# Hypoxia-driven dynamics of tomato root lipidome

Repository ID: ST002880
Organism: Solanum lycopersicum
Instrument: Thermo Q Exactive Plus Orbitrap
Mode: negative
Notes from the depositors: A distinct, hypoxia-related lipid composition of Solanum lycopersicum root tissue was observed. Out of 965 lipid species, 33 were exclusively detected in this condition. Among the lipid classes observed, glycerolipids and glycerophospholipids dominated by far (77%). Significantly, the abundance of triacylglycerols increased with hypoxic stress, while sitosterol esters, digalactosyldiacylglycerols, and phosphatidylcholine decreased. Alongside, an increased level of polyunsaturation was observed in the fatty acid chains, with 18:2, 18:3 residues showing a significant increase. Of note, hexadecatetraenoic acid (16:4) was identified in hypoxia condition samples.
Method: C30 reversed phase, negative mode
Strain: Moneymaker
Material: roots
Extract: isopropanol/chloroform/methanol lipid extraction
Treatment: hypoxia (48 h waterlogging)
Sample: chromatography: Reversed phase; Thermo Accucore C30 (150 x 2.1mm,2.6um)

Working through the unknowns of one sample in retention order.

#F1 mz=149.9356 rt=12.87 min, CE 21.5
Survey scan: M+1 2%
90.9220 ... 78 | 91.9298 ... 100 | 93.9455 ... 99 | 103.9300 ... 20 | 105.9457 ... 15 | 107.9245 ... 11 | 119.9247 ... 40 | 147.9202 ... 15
Reads as inorganic or metal-containing ion. (p = 0.80)

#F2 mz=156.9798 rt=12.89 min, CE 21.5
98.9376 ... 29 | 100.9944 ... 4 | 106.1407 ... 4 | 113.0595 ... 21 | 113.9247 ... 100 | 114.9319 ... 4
Reads as inorganic or metal-containing ion. (p = 0.80)

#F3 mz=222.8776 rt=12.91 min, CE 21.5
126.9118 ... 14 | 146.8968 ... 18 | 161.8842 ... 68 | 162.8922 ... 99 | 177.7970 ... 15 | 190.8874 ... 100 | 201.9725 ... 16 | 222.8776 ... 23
Reads as inorganic or metal-containing ion. (p = 0.80)

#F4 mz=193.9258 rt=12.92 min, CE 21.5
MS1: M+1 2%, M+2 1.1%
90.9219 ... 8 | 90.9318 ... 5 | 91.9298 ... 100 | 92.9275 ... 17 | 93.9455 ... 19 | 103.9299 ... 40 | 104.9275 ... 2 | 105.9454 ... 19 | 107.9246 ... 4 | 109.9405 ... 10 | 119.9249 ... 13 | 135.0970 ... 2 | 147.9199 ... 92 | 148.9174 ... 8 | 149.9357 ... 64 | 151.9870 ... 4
Reads as inorganic or metal-containing ion. (p = 0.80)

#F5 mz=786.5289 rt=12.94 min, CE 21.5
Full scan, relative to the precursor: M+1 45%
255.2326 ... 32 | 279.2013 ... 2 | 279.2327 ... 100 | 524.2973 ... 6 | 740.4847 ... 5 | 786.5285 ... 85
C42H77NO10P-; most likely C42H78NO10P as [M-H]-. No structure assigned. Class: Glycerophospholipids. (p = 0.98).
Annotated peaks: 786.5285 = C42H77NO10P- precursor; 740.4847 = C40H71NO9P-; 524.2973 = C24H47NO9P-; 279.2327 = C18H31O2-; 255.2326 = C16H31O2-
Chance of each structure for C42H78NO10P [M-H]-: CCCCCC=CCC=CCCCCCCCC(=O)OC(COC(=O)CCCCCCCCCCCCCCC)COP(=O)(O)OCCNC(C)C(=O)O, p=0.07; CCCCCC=CCC=CCCCCCCCC(=O)OC(COC(=O)CCCCCCCCCCCCCCC)COP(=O)(O)OCCNC(=O)OCC (in silico), p=0.04; not listed, p=0.89

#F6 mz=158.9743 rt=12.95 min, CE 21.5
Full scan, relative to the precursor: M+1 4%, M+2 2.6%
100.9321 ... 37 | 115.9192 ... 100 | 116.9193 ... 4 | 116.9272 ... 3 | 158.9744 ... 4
Reads as inorganic or metal-containing ion. (p = 0.80)

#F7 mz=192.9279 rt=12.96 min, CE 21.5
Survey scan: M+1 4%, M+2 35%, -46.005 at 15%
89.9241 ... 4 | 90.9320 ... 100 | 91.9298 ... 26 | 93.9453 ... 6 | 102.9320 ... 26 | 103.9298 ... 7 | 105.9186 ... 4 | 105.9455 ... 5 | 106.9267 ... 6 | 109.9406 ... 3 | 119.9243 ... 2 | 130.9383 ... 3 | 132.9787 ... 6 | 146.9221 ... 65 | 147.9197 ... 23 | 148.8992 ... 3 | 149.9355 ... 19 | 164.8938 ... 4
Reads as inorganic or metal-containing ion. (p = 0.80)

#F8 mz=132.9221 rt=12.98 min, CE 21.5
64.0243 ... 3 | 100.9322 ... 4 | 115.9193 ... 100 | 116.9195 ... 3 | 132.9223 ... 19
Reads as inorganic or metal-containing ion. This scan alone may not settle the call. (p = 0.78)

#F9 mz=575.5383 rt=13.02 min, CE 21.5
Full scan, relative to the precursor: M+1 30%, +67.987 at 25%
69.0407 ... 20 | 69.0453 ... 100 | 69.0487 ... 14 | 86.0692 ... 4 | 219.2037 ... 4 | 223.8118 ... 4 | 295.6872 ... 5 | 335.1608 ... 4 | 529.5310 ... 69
Reads as inorganic or metal-containing ion. This scan alone may not settle the call. (p = 0.78)

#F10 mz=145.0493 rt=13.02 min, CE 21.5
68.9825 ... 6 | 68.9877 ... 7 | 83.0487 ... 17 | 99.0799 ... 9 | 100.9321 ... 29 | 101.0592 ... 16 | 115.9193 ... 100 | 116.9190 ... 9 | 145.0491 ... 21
Reads as inorganic or metal-containing ion. This scan alone may not settle the call. (p = 0.78) The spectrum may be mixed.

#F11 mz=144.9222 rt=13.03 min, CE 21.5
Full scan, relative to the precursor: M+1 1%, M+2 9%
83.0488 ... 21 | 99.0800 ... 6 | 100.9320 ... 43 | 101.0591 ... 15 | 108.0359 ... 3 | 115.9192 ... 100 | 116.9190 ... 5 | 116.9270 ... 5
Reads as inorganic or metal-containing ion. (p = 0.80)

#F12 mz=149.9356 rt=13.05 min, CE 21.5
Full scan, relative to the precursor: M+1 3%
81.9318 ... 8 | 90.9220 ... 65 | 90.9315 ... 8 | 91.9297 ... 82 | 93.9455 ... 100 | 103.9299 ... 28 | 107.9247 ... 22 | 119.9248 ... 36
Reads as inorganic or metal-containing ion. (p = 0.80)

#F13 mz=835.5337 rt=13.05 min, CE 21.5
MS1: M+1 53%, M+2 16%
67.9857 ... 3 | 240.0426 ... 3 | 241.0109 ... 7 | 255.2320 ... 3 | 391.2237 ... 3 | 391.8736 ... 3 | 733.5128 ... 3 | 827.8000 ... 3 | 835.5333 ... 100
C43H80O13P-; most likely C43H81O13P as [M-H]-. No structure assigned.

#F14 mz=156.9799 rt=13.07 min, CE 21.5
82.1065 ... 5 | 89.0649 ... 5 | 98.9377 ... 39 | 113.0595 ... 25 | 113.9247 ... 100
Reads as inorganic or metal-containing ion. (p = 0.80)

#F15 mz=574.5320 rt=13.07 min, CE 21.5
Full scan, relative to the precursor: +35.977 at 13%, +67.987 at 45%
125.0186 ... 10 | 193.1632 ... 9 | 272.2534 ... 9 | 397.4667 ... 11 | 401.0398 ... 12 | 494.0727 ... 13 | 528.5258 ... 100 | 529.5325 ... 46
Reads as inorganic or metal-containing ion. This scan alone may not settle the call. (p = 0.78)

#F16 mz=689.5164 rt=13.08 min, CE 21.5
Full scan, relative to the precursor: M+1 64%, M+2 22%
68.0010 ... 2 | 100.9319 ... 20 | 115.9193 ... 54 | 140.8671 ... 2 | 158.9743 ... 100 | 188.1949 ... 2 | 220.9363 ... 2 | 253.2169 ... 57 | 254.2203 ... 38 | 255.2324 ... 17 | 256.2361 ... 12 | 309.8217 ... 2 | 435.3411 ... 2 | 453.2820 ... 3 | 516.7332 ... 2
Reads as inorganic or metal-containing ion. This scan alone may not settle the call. (p = 0.78)

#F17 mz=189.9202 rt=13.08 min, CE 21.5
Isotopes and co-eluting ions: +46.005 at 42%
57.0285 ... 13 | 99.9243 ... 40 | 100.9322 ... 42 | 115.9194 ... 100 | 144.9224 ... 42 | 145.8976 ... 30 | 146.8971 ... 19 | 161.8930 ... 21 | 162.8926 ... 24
Reads as inorganic or metal-containing ion. (p = 0.80)

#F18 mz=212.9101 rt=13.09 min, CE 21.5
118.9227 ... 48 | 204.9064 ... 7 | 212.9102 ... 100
Reads as inorganic or metal-containing ion. This scan alone may not settle the call. (p = 0.78)

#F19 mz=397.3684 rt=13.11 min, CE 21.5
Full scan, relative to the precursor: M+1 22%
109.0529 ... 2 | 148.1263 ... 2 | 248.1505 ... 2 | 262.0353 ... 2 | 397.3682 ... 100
Best ion formula, uncertain: C25H49O3-. This scan alone may not settle the call.

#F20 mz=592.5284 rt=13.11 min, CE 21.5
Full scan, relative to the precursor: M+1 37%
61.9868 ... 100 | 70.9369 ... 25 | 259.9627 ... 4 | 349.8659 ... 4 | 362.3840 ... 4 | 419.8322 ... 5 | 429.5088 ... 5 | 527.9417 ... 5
Reads as inorganic or metal-containing ion. (p = 0.65)

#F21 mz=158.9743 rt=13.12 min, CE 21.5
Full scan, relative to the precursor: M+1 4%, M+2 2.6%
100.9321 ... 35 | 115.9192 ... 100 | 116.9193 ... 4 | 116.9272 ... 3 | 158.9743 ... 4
Reads as inorganic or metal-containing ion. (p = 0.80)

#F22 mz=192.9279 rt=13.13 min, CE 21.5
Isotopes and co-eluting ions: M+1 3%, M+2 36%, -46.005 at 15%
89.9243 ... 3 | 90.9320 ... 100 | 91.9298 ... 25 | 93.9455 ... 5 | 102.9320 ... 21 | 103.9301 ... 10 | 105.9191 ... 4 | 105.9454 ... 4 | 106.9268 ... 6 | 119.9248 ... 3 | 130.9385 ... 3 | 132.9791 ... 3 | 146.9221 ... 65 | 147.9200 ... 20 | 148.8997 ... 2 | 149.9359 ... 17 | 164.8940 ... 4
Reads as inorganic or metal-containing ion. (p = 0.80)
